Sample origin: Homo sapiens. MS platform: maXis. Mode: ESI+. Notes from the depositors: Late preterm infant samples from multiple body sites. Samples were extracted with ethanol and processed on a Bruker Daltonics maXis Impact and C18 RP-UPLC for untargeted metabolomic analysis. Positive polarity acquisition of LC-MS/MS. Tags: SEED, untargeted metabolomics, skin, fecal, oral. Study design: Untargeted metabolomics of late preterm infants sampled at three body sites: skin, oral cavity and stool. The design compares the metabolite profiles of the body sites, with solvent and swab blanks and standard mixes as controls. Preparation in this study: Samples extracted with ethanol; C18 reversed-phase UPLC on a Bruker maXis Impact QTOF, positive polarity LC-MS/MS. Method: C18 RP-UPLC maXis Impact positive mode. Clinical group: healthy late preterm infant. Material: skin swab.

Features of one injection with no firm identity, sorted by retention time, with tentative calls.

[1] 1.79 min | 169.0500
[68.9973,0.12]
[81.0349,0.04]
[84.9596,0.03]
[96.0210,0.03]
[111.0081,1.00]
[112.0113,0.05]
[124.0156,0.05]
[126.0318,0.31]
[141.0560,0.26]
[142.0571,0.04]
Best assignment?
[M+H]+ of C8H8O4; best candidate, uncertain: 2,6-Dimethoxyquinone, COC1=CC(=O)C=C(OC)C1=O. Likely class: Organooxygen compounds.
Chance of each structure for C8H8O4 [M+H]+: 2,6-Dimethoxyquinone, COC1=CC(=O)C=C(OC)C1=O 0.60; 2,5-Dimethoxy-1,4-benzoquinone, COC1=CC(=O)C(OC)=CC1=O 0.14; 4,5-dimethoxycyclohexa-3,5-diene-1,2-dione, COC1=CC(=O)C(=O)C=C1OC 0.05; 3,5-dimethoxycyclohexa-3,5-diene-1,2-dione, COC1=CC(=O)C(=O)C(OC)=C1 0.04; other 0.17
Fragment ions: 68.9973 C3HO2+ (loss of C5H8O2); 81.0349 C5H5O+ (loss of C3H4O3); 111.0081 C5H3O3+ (loss of C3H6O); 141.0560 C7H9O3+ (loss of CO)

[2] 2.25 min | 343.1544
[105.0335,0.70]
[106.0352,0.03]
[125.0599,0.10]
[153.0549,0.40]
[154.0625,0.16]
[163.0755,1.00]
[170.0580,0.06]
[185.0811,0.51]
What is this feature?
[M+H]+ of C20H22O5; probably Di(propylene glycol) dibenzoate, CC(COCC(C)OC(=O)c1ccccc1)OC(=O)c1ccccc1 or a near isomer.
Chance of each structure for C20H22O5 [M+H]+: Di(propylene glycol) dibenzoate, CC(COCC(C)OC(=O)c1ccccc1)OC(=O)c1ccccc1 0.41; 2-(2-benzoyloxypropoxy)propyl benzoate, CC(COC(=O)c1ccccc1)OCC(C)OC(=O)c1ccccc1 0.19; 3-(3-benzoyloxypropoxy)propyl benzoate, O=C(OCCCOCCCOC(=O)c1ccccc1)c1ccccc1 0.09; 2-(1-benzoyloxypropan-2-yloxy)propyl benzoate, CC(COC(=O)c1ccccc1)OC(C)COC(=O)c1ccccc1 0.07; other 0.24
Fragment ions: 105.0335 C7H5O+; 125.0599 C7H9O2+; 153.0549 C8H9O3+ (loss of C12H14O2); 163.0755 C10H11O2+ (loss of C10H12O3); 185.0811 C9H13O4+ (loss of C11H10O)

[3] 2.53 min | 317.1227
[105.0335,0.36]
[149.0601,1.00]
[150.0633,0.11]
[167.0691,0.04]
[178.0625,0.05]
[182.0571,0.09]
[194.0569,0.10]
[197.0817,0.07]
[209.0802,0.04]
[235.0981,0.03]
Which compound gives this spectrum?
Likely formula C14H20O8 ([M+H]+, ion C14H21O8+).
Fragment ions: 105.0335 C7H5O+; 149.0601 C9H9O2+ (loss of C5H12O6); 197.0817 C10H13O4+ (loss of C4H8O4); 209.0802 C11H13O4+ (loss of C3H8O4)

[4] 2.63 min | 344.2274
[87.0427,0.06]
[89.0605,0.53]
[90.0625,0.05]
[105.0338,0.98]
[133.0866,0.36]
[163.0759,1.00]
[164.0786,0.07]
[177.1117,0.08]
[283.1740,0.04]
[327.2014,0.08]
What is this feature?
[M+NH4]+ of C14H30O8, probably heptaethylene glycol, OCCOCCOCCOCCOCCOCCOCCO. Likely class: Organooxygen compounds.
Chance of each structure for C14H30O8 [M+NH4]+: heptaethylene glycol, OCCOCCOCCOCCOCCOCCOCCO 0.89; other 0.11
Fragment ions: 87.0427 C4H7O2+; 89.0605 C4H9O2+; 105.0338 C7H5O+; 133.0866 C6H13O3+; 163.0759 C10H11O2+ (loss of C4H23NO6); 177.1117 C8H17O4+ (loss of C6H17NO4); 283.1740 C12H27O7+ (loss of C2H7NO); 327.2014 C14H31O8+ (loss of NH3)

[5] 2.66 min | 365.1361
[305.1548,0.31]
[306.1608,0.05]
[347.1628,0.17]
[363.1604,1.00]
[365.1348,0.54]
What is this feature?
Tentative composition C20H22NaO5+. Another ion of the same compound would help confirm this. Much of the strong signal is not assigned to this ion.

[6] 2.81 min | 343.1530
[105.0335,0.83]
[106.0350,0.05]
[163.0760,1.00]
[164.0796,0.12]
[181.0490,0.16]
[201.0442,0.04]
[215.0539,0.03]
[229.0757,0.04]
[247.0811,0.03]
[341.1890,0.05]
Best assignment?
[M+H]+ of C20H22O5; best candidate, uncertain: Di(propylene glycol) dibenzoate, CC(COCC(C)OC(=O)c1ccccc1)OC(=O)c1ccccc1. Likely class: Benzene and substituted derivatives.
Chance of each structure for C20H22O5 [M+H]+: Di(propylene glycol) dibenzoate, CC(COCC(C)OC(=O)c1ccccc1)OC(=O)c1ccccc1 0.60; 2-(2-benzoyloxypropoxy)propyl benzoate, CC(COC(=O)c1ccccc1)OCC(C)OC(=O)c1ccccc1 0.11; 3-(3-benzoyloxypropoxy)propyl benzoate, O=C(OCCCOCCCOC(=O)c1ccccc1)c1ccccc1 0.10; 2-(1-benzoyloxypropan-2-yloxy)propyl benzoate, CC(COC(=O)c1ccccc1)OC(C)COC(=O)c1ccccc1 0.09; other 0.10
Fragment ions: 105.0335 C7H5O+; 163.0760 C10H11O2+ (loss of C10H12O3); 181.0490 C9H9O4+ (loss of C11H14O)

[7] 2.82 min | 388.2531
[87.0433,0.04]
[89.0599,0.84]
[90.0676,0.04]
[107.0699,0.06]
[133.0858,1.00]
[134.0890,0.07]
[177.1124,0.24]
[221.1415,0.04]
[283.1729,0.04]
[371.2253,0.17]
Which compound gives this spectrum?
[M+NH4]+ of C16H34O9, probably Octaethylene glycol, OCCOCCOCCOCCOCCOCCOCCOCCO. Likely class: Organooxygen compounds.
Chance of each structure for C16H34O9 [M+NH4]+: Octaethylene glycol, OCCOCCOCCOCCOCCOCCOCCOCCO 0.89; other 0.11
Fragment ions: 87.0433 C4H7O2+; 89.0599 C4H9O2+; 107.0699 C4H11O3+; 133.0858 C6H13O3+; 177.1124 C8H17O4+; 283.1729 C12H27O7+ (loss of C4H11NO2); 371.2253 C16H35O9+ (loss of NH3)

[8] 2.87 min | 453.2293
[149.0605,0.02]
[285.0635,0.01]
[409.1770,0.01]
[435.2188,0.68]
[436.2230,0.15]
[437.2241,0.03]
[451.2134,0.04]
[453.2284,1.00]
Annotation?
Likely formula C19H34N4O7 ([M+Na]+, ion C19H34N4NaO7+). Another ion of the same compound would help confirm this.
Fragment ions: 435.2188 C19H32N4NaO6+ (loss of H2O); 453.2284 C19H34N4NaO7+ precursor

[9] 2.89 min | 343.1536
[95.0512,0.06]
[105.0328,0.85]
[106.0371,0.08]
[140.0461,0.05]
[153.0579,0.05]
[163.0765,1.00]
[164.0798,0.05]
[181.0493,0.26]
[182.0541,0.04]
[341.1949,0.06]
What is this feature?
[M+H]+ of C20H22O5; best candidate, uncertain: Di(propylene glycol) dibenzoate, CC(COCC(C)OC(=O)c1ccccc1)OC(=O)c1ccccc1. Likely class: Benzene and substituted derivatives.
Chance of each structure for C20H22O5 [M+H]+: Di(propylene glycol) dibenzoate, CC(COCC(C)OC(=O)c1ccccc1)OC(=O)c1ccccc1 0.59; 2-(2-benzoyloxypropoxy)propyl benzoate, CC(COC(=O)c1ccccc1)OCC(C)OC(=O)c1ccccc1 0.11; 3-(3-benzoyloxypropoxy)propyl benzoate, O=C(OCCCOCCCOC(=O)c1ccccc1)c1ccccc1 0.10; 2-(1-benzoyloxypropan-2-yloxy)propyl benzoate, CC(COC(=O)c1ccccc1)OC(C)COC(=O)c1ccccc1 0.09; other 0.11
Fragment ions: 95.0512 C6H7O+; 105.0328 C7H5O+; 163.0765 C10H11O2+ (loss of C10H12O3); 181.0493 C9H9O4+ (loss of C11H14O)

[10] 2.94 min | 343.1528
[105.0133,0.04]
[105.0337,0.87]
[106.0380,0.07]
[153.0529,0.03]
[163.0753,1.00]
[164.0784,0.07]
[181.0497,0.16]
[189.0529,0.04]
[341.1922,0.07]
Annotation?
[M+H]+ of C20H22O5; best candidate, uncertain: Di(propylene glycol) dibenzoate, CC(COCC(C)OC(=O)c1ccccc1)OC(=O)c1ccccc1. Likely class: Benzene and substituted derivatives.
Chance of each structure for C20H22O5 [M+H]+: Di(propylene glycol) dibenzoate, CC(COCC(C)OC(=O)c1ccccc1)OC(=O)c1ccccc1 0.60; 2-(2-benzoyloxypropoxy)propyl benzoate, CC(COC(=O)c1ccccc1)OCC(C)OC(=O)c1ccccc1 0.11; 3-(3-benzoyloxypropoxy)propyl benzoate, O=C(OCCCOCCCOC(=O)c1ccccc1)c1ccccc1 0.10; 2-(1-benzoyloxypropan-2-yloxy)propyl benzoate, CC(COC(=O)c1ccccc1)OC(C)COC(=O)c1ccccc1 0.09; other 0.10
Fragment ions: 105.0337 C7H5O+; 163.0753 C10H11O2+ (loss of C10H12O3); 181.0497 C9H9O4+ (loss of C11H14O)

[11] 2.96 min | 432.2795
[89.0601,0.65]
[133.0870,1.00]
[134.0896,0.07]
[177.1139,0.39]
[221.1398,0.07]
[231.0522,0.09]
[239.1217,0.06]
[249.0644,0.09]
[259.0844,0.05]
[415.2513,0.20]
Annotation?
[M+NH4]+ of C18H38O10, probably Nonaethylene glycol, OCCOCCOCCOCCOCCOCCOCCOCCOCCO. Likely class: Organooxygen compounds.
Chance of each structure for C18H38O10 [M+NH4]+: Nonaethylene glycol, OCCOCCOCCOCCOCCOCCOCCOCCOCCO 0.86; other 0.14
Fragment ions: 89.0601 C4H9O2+; 133.0870 C6H13O3+; 177.1139 C8H17O4+; 221.1398 C10H21O5+; 415.2513 C18H39O10+ (loss of NH3)

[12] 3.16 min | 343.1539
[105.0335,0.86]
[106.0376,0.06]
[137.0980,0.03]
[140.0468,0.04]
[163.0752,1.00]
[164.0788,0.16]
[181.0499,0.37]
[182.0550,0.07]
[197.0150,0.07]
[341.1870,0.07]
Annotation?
[M+H]+ of C20H22O5; best candidate, uncertain: Di(propylene glycol) dibenzoate, CC(COCC(C)OC(=O)c1ccccc1)OC(=O)c1ccccc1. Likely class: Benzene and substituted derivatives.
Chance of each structure for C20H22O5 [M+H]+: Di(propylene glycol) dibenzoate, CC(COCC(C)OC(=O)c1ccccc1)OC(=O)c1ccccc1 0.59; 2-(2-benzoyloxypropoxy)propyl benzoate, CC(COC(=O)c1ccccc1)OCC(C)OC(=O)c1ccccc1 0.11; 3-(3-benzoyloxypropoxy)propyl benzoate, O=C(OCCCOCCCOC(=O)c1ccccc1)c1ccccc1 0.10; 2-(1-benzoyloxypropan-2-yloxy)propyl benzoate, CC(COC(=O)c1ccccc1)OC(C)COC(=O)c1ccccc1 0.09; other 0.11
Fragment ions: 105.0335 C7H5O+; 163.0752 C10H11O2+ (loss of C10H12O3); 181.0499 C9H9O4+ (loss of C11H14O)

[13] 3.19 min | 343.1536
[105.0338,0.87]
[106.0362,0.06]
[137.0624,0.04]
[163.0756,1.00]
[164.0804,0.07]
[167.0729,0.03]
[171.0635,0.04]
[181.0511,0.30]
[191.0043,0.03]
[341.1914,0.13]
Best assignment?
[M+H]+ of C20H22O5; best candidate, uncertain: Di(propylene glycol) dibenzoate, CC(COCC(C)OC(=O)c1ccccc1)OC(=O)c1ccccc1. Likely class: Benzene and substituted derivatives.
Chance of each structure for C20H22O5 [M+H]+: Di(propylene glycol) dibenzoate, CC(COCC(C)OC(=O)c1ccccc1)OC(=O)c1ccccc1 0.59; 2-(2-benzoyloxypropoxy)propyl benzoate, CC(COC(=O)c1ccccc1)OCC(C)OC(=O)c1ccccc1 0.11; 3-(3-benzoyloxypropoxy)propyl benzoate, O=C(OCCCOCCCOC(=O)c1ccccc1)c1ccccc1 0.10; 2-(1-benzoyloxypropan-2-yloxy)propyl benzoate, CC(COC(=O)c1ccccc1)OC(C)COC(=O)c1ccccc1 0.09; other 0.11
Fragment ions: 105.0338 C7H5O+; 163.0756 C10H11O2+ (loss of C10H12O3); 181.0511 C9H9O4+ (loss of C11H14O)

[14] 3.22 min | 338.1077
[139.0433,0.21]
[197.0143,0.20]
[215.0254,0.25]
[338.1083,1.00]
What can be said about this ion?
Tentative composition C18H18NaO5+. What was isolated is the M+1 isotope of that ion.

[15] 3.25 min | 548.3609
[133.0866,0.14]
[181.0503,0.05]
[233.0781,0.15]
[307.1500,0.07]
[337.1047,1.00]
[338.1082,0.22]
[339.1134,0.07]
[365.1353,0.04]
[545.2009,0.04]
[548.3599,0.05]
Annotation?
Tentative composition C24H54NO12+. A better scan would help confirm this. Much of the strong signal is not assigned to this ion.
